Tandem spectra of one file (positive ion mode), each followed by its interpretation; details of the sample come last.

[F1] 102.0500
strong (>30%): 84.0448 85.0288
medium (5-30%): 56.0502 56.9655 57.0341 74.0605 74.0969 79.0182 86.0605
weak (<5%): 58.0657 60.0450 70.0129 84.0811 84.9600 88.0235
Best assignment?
No formula scored well. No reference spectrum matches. tR 110 s.

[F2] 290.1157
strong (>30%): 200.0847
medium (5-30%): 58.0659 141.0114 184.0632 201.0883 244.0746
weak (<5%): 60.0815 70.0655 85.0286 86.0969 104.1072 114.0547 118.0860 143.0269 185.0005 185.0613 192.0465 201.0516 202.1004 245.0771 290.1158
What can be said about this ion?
Losses from the precursor: C2H6O to 244.0746. Formula candidates: C11H20N3O4S+ 0.62. If right, neutral C11H19N3O4S, [M+H]+. Assuming C11H20N3O4S+: fragments: 244.0746 C9H14N3O3S+, 200.0847 C8H14N3OS+, 184.0632 C5H14NO4S+, 141.0114 C5H5N2OS+, 58.0659 C3H8N+. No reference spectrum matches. tR 110 s.

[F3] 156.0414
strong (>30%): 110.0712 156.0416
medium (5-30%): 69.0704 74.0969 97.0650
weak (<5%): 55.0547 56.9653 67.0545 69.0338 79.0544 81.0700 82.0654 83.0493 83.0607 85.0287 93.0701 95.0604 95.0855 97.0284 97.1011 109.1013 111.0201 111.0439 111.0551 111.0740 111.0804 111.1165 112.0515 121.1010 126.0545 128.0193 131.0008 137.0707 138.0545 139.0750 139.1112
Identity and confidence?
No formula scored well. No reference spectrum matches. tR 106 s.

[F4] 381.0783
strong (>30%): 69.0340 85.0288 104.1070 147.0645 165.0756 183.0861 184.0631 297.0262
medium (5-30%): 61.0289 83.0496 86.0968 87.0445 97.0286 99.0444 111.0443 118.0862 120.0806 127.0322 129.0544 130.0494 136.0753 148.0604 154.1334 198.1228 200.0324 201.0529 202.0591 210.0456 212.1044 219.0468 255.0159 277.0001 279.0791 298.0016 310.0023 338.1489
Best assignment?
Fragments with one fitting formula: 154.1334 C8H16N3+, 148.0604 C5H10NO4+, 130.0494 C5H8NO3+, 129.0544 C6H9O3+, 120.0806 C8H10N+, 118.0862 C5H12NO2+, 111.0443 C6H7O2+, 104.1070 C5H14NO+, 99.0444 C5H7O2+, 97.0286 C5H5O2+, 87.0445 C4H7O2+, 86.0968 C5H12N+, 85.0288 C4H5O2+, 83.0496 C5H7O+, 69.0340 C4H5O+, 61.0289 C2H5O2+. Commonly read as 104.1070 (choline), though other structures fit. No formula scored well. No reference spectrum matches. tR 108 s.

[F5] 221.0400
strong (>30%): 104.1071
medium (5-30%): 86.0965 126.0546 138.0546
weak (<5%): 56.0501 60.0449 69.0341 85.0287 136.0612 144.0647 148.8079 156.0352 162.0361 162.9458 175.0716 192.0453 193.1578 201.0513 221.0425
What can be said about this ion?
No formula scored well. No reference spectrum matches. tR 109 s.

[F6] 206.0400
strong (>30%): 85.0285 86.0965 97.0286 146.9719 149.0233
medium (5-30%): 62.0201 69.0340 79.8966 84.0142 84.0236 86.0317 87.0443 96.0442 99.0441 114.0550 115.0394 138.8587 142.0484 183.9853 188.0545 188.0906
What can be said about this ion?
No formula scored well. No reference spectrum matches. tR 108 s.

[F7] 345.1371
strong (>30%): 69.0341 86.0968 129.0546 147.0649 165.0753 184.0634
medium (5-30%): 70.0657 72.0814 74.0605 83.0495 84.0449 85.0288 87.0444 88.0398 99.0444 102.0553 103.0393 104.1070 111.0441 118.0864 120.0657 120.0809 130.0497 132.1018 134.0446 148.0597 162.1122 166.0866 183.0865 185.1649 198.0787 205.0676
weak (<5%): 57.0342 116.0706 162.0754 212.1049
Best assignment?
Losses from the precursor: C6H12O6 to 165.0753. Fragments with one fitting formula: 166.0866 C9H12NO2+, 162.1122 C7H16NO3+, 132.1018 C6H14NO2+, 130.0497 C5H8NO3+, 129.0546 C6H9O3+, 120.0809 C8H10N+, 120.0657 C4H10NO3+, 118.0864 C5H12NO2+, 111.0441 C6H7O2+, 104.1070 C5H14NO+, 103.0393 C4H7O3+, 102.0553 C4H8NO2+, 99.0444 C5H7O2+, 88.0398 C3H6NO2+, 87.0444 C4H7O2+, 86.0968 C5H12N+, 85.0288 C4H5O2+, 84.0449 C4H6NO+, 83.0495 C5H7O+, 74.0605 C3H8NO+, 72.0814 C4H10N+, 70.0657 C4H8N+, 69.0341 C4H5O+. Commonly read as 104.1070 (choline), 86.0968 (leucine or isoleucine immonium), though other structures fit. No formula scored well. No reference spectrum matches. tR 106 s.

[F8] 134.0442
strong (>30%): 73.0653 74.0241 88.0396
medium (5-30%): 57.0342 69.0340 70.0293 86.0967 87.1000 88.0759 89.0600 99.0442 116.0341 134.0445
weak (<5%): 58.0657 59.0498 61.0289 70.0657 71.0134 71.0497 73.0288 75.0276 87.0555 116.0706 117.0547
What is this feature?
[M+H]+ of C4H7NO4, probably Aspartic acid, NC(CC(=O)O)C(=O)O. Likely class: Carboxylic acids and derivatives. tR 106 s.
Assigned peaks: 57.0342 C3H5O+ (CH3NO3 lost) | 70.0293 C3H4NO+ (CH2O2 + H2O lost) | 74.0241 C2H4NO2+ (C2H4O2 lost) | 88.0396 C3H6NO2+ (CH2O2 lost) | 116.0341 C4H6NO3+ (H2O lost) | 134.0445 precursor
Candidates for C4H7NO4 [M+H]+, with the chance of each: 80% Aspartic acid, NC(CC(=O)O)C(=O)O | 20% other

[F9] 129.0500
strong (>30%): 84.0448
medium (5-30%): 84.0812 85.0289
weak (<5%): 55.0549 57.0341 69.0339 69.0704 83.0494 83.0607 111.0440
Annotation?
No formula scored well. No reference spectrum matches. tR 107 s.

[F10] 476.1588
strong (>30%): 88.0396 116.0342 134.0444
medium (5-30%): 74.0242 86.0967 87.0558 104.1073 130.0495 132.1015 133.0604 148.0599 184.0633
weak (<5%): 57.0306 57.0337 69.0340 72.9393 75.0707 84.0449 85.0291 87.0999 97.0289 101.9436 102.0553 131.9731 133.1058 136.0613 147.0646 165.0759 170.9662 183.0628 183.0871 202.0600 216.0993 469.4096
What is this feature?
Fragments with one fitting formula: 130.0495 C5H8NO3+, 116.0342 C4H6NO3+, 104.1073 C5H14NO+, 88.0396 C3H6NO2+, 87.0558 C3H7N2O+, 86.0967 C5H12N+, 74.0242 C2H4NO2+. Commonly read as 86.0967 (leucine or isoleucine immonium), though other structures fit. Formula candidates: C29H22N3O4+ 0.16. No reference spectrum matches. tR 105 s.

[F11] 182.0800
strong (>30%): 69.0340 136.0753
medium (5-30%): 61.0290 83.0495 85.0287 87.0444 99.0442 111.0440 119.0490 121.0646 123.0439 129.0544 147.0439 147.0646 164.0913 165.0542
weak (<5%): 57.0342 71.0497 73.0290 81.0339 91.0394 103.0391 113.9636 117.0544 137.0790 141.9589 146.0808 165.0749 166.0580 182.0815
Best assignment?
[M+H]+ of C9H11NO3, probably Tyrosine, NC(Cc1ccc(O)cc1)C(=O)O. tR 107 s.
Assigned peaks: 57.0342 C3H5O+ | 61.0290 C2H5O2+ | 69.0340 C4H5O+ | 81.0339 C5H5O+ | 83.0495 C5H7O+ (C4H5NO2 lost) | 85.0287 C4H5O2+ (C5H7NO lost) | 87.0444 C4H7O2+ (C5H5NO lost) | 99.0442 C5H7O2+ (C4H5NO lost) | 111.0440 C6H7O2+ (C3H5NO lost) | 119.0490 C8H7O+ (CH5NO2 lost) | 121.0646 C8H9O+ (CH3NO2 lost) | 123.0439 C7H7O2+ (C2H5NO lost) | 129.0544 C6H9O3+ (C3H3N lost) | 136.0753 C8H10NO+ tyrosine immonium | 147.0439 C9H7O2+ (H2O + NH3 lost) | 165.0542 C9H9O3+ (NH3 lost) | 182.0815 precursor
Candidates for C9H11NO3 [M+H]+, with the chance of each: 88% Tyrosine, NC(Cc1ccc(O)cc1)C(=O)O | 12% other

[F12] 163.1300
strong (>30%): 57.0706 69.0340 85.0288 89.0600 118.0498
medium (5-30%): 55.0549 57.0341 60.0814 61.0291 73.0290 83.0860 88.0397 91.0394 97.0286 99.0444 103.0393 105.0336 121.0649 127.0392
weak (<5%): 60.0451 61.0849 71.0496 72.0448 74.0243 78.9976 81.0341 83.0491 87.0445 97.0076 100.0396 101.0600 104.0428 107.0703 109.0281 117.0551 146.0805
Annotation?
Fragments with one fitting formula: 89.0600 C4H9O2+. Commonly read as 89.0600 (polyethylene glycol unit), though other structures fit. No formula scored well. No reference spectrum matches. tR 110 s.

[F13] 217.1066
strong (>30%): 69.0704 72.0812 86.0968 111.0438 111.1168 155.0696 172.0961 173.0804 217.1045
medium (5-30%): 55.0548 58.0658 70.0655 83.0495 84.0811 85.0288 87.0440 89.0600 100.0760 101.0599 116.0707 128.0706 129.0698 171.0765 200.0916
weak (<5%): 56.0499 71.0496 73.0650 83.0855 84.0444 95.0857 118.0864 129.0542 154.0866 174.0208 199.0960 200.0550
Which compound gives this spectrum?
Fragments with one fitting formula: 171.0765 C7H11N2O3+, 111.1168 C8H15+, 111.0438 C6H7O2+, 101.0599 C5H9O2+, 100.0760 C5H10NO+, 89.0600 C4H9O2+, 87.0440 C4H7O2+, 86.0968 C5H12N+, 85.0288 C4H5O2+, 84.0811 C5H10N+, 83.0495 C5H7O+, 72.0812 C4H10N+, 70.0655 C4H8N+, 69.0704 C5H9+, 58.0658 C3H8N+, 55.0548 C4H7+. Commonly read as 89.0600 (polyethylene glycol unit), 86.0968 (leucine or isoleucine immonium), 84.0811 (lysine or pipecolate immonium), though other structures fit. No formula scored well. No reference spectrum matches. tR 109 s.

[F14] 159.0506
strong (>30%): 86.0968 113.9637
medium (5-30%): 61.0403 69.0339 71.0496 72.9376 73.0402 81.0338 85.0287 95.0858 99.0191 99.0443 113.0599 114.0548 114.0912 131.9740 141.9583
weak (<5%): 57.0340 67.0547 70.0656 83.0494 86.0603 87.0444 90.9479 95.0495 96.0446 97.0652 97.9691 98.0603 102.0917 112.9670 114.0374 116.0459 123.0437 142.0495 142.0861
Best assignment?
Ion C4H7N4O3+, likely [M+H]+ of C4H6N4O3; structure open. Some main peaks are unassigned, so the spectrum may be mixed. tR 108 s.

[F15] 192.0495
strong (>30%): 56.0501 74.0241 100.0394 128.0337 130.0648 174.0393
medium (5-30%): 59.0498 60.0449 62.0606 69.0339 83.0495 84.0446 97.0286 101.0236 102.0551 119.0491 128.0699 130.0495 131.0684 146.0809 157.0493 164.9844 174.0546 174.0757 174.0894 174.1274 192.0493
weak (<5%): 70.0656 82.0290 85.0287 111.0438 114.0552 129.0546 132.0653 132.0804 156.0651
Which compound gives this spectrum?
Ion C6H10NO6+, likely [M+H]+ of C6H9NO6; structure open. tR 107 s.
Assigned peaks: 56.0501 C3H6N+ | 59.0498 C3H7O+ | 60.0449 C2H6NO+ | 62.0606 C2H8NO+ | 69.0339 C4H5O+ | 70.0656 C4H8N+ | 74.0241 C2H4NO2+ | 82.0290 C4H4NO+ | 83.0495 C5H7O+ | 84.0446 C4H6NO+ | 85.0287 C4H5O2+ | 97.0286 C5H5O2+ (CH5NO4 lost) | 100.0394 C4H6NO2+ (C2H4O4 lost) | 101.0236 C4H5O3+ (C2H5NO3 lost) | 102.0551 C4H8NO2+ (C2H2O4 lost) | 114.0552 C5H8NO2+ (CH2O4 lost) | 128.0337 C5H6NO3+ (CH2O2 + H2O lost) | 130.0495 C5H8NO3+ (CH2O3 lost) | 174.0393 C6H8NO5+ (H2O lost) | 192.0493 precursor
Candidates for C6H9NO6 [M+H]+, with the chance of each: 14% Carboxyglutamic acid, NC(CC(C(=O)O)C(=O)O)C(=O)O | 9% 1-aminopropane-1,2,3-tricarboxylic acid, NC(C(=O)O)C(CC(=O)O)C(=O)O | 77% other

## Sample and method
Organisms in the study include: Bacteria, Fungi
MS platform: Q Exactive Plus
Study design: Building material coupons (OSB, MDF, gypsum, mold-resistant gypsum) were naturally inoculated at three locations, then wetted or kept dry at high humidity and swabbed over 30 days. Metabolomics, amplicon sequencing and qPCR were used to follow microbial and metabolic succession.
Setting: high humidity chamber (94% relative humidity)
Material: building material coupon swab
Project: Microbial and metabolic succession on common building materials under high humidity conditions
